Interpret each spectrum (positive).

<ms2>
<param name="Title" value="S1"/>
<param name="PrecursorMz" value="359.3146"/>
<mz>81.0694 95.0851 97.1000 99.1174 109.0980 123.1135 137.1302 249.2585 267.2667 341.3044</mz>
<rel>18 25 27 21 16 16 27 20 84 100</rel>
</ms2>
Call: Tentatively the lipid MG 18:0 (C21H42O4, [M+H]+). Eluted at 615 s.
Annotated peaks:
m/z 81.0694 C6H9+
m/z 95.0851 C7H11+
m/z 97.1000 C7H13+
m/z 99.1174 C7H15+
m/z 249.2585 C18H33+
m/z 267.2667 C18H35O+
m/z 341.3044 C21H41O3+

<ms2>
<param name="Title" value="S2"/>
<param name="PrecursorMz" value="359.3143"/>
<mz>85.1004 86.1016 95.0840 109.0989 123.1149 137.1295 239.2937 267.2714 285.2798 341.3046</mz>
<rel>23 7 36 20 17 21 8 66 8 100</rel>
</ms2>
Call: Tentatively the lipid MG 18:0 (C21H42O4, [M+H]+). This scan alone may not settle the call. Eluted at 616 s.
Annotated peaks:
m/z 85.1004 C6H13+
m/z 95.0840 C7H11+
m/z 285.2798 C18H37O2+
m/z 341.3046 C21H41O3+

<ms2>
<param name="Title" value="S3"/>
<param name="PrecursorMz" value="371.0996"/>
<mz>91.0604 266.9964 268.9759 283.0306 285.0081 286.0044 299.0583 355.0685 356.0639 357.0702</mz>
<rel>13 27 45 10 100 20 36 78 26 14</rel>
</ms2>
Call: Likely siloxane background ion. Eluted at 618 s.

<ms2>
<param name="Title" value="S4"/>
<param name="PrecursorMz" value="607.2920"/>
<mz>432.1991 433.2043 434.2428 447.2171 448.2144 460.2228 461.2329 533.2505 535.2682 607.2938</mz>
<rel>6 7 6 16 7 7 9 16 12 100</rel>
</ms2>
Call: Likely formula C36H38N4O5 ([M+H]+, ion C36H39N4O5+). Eluted at 619 s.
Annotated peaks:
m/z 433.2043 C28H25N4O+
m/z 461.2329 C30H29N4O+
m/z 533.2505 C33H33N4O3+
m/z 535.2682 C33H35N4O3+
m/z 607.2938 C36H39N4O5+ (precursor)

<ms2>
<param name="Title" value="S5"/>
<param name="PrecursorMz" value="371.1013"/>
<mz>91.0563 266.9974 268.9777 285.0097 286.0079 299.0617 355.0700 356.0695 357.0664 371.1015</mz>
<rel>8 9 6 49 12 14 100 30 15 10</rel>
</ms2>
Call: Likely siloxane background ion. Eluted at 620 s.

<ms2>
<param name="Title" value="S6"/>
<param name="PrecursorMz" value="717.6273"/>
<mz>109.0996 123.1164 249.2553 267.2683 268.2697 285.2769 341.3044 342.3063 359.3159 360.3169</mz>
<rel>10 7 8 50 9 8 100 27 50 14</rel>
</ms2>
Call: The ion at 359.3159 would be the monomer if this is a proton-bound dimer. Fragments with one fitting formula: 123.1164 C9H15+. Candidate ion formulas, none certain: C41H86N2O5P+ (81% of fragment height). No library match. Eluted at 626 s.

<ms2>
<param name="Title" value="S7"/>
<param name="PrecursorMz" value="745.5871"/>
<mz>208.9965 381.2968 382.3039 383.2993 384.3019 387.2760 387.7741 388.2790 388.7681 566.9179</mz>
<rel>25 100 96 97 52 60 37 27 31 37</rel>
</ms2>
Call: Candidate ion formulas, none certain: C41H82N2O7P+ (70% of fragment height). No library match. Eluted at 629 s.

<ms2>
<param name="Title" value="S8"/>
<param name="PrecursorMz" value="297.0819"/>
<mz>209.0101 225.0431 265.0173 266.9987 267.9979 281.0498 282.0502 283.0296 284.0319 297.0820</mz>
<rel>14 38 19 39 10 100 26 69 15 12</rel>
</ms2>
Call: Likely siloxane background ion. This scan alone may not settle the call. Eluted at 629 s.

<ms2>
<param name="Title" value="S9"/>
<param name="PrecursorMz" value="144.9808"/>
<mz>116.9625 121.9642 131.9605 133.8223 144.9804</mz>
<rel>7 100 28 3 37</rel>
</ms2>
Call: Best ion formula, uncertain: C2H7ClO3P+. This scan alone may not settle the call. Some main peaks are unassigned, so the spectrum may be mixed. Eluted at 629 s.

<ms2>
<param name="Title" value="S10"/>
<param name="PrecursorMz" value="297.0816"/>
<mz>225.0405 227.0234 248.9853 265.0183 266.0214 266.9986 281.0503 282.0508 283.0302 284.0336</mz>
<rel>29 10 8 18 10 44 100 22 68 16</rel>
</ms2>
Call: Likely siloxane background ion. This scan alone may not settle the call. Eluted at 630 s.

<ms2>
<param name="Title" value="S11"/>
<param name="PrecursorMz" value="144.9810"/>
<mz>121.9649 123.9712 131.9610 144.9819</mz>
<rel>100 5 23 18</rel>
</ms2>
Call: Best ion formula, uncertain: C2H7ClO3P+. This scan alone may not settle the call. Some main peaks are unassigned, so the spectrum may be mixed. Eluted at 631 s.

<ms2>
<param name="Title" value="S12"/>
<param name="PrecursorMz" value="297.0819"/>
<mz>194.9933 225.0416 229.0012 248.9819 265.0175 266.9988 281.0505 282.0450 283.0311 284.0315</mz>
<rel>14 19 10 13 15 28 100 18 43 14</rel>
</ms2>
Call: Likely siloxane background ion. This scan alone may not settle the call. Eluted at 631 s.

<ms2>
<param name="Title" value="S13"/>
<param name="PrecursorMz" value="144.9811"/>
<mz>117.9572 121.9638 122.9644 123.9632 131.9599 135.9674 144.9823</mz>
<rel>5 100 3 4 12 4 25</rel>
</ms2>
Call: Likely inorganic or metal-containing ion. Eluted at 632 s.

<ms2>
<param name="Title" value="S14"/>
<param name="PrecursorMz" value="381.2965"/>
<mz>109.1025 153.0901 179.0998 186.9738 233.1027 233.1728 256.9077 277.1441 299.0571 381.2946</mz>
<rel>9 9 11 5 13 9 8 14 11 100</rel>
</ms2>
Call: Best ion formula, uncertain: C21H42NaO4+. This scan alone may not settle the call. Eluted at 632 s.

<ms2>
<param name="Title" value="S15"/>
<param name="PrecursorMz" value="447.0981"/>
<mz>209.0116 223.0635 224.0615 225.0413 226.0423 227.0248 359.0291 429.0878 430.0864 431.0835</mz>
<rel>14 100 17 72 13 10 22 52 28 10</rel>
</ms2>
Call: Likely siloxane background ion. Eluted at 633 s.

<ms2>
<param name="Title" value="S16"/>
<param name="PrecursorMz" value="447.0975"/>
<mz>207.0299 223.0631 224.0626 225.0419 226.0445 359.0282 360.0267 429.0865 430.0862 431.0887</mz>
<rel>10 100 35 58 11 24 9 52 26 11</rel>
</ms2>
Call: Likely siloxane background ion. Eluted at 634 s.

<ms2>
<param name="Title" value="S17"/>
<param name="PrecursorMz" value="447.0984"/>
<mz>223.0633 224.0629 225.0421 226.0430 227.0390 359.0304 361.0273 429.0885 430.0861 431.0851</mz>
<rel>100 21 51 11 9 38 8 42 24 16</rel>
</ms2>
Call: Likely siloxane background ion. This scan alone may not settle the call. Eluted at 636 s.

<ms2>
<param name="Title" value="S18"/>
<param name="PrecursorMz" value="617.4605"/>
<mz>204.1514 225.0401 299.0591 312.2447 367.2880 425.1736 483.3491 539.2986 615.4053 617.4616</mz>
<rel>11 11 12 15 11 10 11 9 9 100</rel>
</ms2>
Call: Best ion formula, uncertain: C32H66NaO9+. Another ion of the same compound would help confirm this. Eluted at 637 s.

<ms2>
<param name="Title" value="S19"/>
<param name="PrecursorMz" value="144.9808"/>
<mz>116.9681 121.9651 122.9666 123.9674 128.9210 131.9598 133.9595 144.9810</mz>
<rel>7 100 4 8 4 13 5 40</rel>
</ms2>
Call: Best ion formula, uncertain: C2H7ClO3P+. This scan alone may not settle the call. Some main peaks are unassigned, so the spectrum may be mixed. Eluted at 637 s.

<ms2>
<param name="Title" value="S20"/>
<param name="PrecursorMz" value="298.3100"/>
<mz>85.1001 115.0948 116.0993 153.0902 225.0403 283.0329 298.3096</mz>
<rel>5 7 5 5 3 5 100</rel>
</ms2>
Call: Best ion formula, uncertain: C19H40NO+. Eluted at 638 s.

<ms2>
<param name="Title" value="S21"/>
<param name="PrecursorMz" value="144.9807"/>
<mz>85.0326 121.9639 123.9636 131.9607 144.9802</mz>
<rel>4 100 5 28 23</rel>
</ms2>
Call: Best ion formula, uncertain: C2H7ClO3P+. This scan alone may not settle the call. Some main peaks are unassigned, so the spectrum may be mixed. Eluted at 639 s.

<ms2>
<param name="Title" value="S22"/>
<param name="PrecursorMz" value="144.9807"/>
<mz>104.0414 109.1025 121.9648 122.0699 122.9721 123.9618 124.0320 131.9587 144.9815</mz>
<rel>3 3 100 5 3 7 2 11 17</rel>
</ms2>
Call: Likely inorganic or metal-containing ion. Eluted at 641 s.

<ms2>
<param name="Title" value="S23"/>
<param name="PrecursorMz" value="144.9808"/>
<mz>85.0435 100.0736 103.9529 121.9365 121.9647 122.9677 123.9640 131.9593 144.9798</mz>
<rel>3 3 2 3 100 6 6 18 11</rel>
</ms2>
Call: Likely inorganic or metal-containing ion. Eluted at 644 s.

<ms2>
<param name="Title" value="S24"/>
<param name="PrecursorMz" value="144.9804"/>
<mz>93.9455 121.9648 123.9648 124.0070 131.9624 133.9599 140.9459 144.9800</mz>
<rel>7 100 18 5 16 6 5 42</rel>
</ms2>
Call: Best ion formula, uncertain: C2H7ClO3P+. This scan alone may not settle the call. Some main peaks are unassigned, so the spectrum may be mixed. Eluted at 645 s.

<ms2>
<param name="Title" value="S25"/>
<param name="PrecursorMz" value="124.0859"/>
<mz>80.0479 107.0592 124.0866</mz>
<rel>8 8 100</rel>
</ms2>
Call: The ion is C6H10N3+. This scan alone may not settle the call. Eluted at 645 s.
Structure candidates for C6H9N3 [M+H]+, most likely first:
2-amino-4,6-dimethylpyrimidine, Cc1cc(C)nc(N)n1, p=15%
3,3'-Iminobispropanenitrile, N#CCCNCCC#N, p=8%
2,5-dimethylpyrimidin-4-amine, Cc1ncc(C)c(N)n1, p=4%
none of these, p=73%
Annotated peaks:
m/z 80.0479 C5H6N+
m/z 107.0592 C6H7N2+
m/z 124.0866 C6H10N3+ (precursor)

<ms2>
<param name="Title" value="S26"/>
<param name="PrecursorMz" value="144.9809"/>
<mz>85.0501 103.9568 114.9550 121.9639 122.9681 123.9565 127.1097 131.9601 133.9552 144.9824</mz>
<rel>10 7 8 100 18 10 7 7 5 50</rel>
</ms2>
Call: Likely inorganic or metal-containing ion. Eluted at 646 s.

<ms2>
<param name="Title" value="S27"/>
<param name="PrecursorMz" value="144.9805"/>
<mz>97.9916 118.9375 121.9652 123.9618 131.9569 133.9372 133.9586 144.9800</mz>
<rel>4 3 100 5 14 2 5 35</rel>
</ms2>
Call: Best ion formula, uncertain: C2H7ClO3P+. This scan alone may not settle the call. Some main peaks are unassigned, so the spectrum may be mixed. Eluted at 647 s.

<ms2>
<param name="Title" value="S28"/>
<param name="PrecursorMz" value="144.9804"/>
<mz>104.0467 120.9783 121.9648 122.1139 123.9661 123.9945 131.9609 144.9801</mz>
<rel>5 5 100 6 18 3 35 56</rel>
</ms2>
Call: Best ion formula, uncertain: C2H7ClO3P+. This scan alone may not settle the call. Some main peaks are unassigned, so the spectrum may be mixed. Eluted at 647 s.

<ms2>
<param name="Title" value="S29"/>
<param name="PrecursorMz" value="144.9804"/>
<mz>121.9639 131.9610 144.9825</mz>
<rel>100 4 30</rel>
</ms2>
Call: Best ion formula, uncertain: C2H7ClO3P+. This scan alone may not settle the call. Some main peaks are unassigned, so the spectrum may be mixed. Eluted at 649 s.

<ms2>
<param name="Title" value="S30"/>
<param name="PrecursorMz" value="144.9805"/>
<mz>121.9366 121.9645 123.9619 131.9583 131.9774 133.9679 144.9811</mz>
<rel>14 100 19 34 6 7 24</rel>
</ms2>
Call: Best ion formula, uncertain: C2H7ClO3P+. This scan alone may not settle the call. Some main peaks are unassigned, so the spectrum may be mixed. Eluted at 649 s.

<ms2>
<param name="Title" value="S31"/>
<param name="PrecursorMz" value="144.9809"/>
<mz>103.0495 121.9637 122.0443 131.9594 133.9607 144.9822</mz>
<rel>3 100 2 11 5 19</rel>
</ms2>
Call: Best ion formula, uncertain: C2H7ClO3P+. This scan alone may not settle the call. Some main peaks are unassigned, so the spectrum may be mixed. Eluted at 650 s.

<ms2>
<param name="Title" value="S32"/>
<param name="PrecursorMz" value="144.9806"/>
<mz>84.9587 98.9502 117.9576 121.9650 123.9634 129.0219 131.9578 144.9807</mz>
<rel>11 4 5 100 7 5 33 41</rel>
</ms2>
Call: Best ion formula, uncertain: C2H7ClO3P+. This scan alone may not settle the call. Some main peaks are unassigned, so the spectrum may be mixed. Eluted at 651 s.

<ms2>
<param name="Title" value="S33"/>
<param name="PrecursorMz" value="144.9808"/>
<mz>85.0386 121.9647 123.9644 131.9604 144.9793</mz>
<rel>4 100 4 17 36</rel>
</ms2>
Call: Best ion formula, uncertain: C2H7ClO3P+. This scan alone may not settle the call. Some main peaks are unassigned, so the spectrum may be mixed. Eluted at 653 s.

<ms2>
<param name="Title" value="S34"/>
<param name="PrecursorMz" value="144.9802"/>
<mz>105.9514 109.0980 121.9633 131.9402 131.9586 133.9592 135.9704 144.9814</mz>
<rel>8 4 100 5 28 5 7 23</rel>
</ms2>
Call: Best ion formula, uncertain: C2H7ClO3P+. This scan alone may not settle the call. Some main peaks are unassigned, so the spectrum may be mixed. Eluted at 653 s.

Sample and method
Source: Citrus sinensis
MS platform: maXis 4G
Study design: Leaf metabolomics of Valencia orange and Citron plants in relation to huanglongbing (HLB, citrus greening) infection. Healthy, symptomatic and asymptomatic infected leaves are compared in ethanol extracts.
Extract: ethanol
Strain: Valencia orange
Material: leaf
Dataset: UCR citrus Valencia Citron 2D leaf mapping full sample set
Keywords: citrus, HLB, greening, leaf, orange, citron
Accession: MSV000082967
